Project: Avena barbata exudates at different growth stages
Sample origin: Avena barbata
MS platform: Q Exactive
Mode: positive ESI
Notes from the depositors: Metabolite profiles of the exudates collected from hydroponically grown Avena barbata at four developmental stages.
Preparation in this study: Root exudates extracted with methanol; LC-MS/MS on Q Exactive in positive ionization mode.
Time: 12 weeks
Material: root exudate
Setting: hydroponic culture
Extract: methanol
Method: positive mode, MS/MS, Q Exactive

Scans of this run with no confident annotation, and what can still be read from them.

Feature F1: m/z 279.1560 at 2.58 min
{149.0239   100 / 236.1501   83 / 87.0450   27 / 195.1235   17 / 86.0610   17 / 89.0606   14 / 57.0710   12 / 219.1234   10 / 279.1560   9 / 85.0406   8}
By mass alone: 89.0606 C4H9O2+, 87.0450 C4H7O2+, 86.0610 C4H8NO+, 85.0406 C3H5N2O+. No formula scored well. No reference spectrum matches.

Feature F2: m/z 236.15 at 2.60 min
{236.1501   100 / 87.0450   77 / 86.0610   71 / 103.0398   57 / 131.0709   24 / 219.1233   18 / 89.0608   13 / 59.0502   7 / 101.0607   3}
By mass alone: 131.0709 C6H11O3+, 103.0398 C4H7O3+, 87.0450 C4H7O2+. No formula scored well. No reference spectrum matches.

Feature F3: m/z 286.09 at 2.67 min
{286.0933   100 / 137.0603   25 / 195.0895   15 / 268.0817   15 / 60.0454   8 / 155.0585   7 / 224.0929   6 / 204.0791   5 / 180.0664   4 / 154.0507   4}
No formula scored well. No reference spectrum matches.
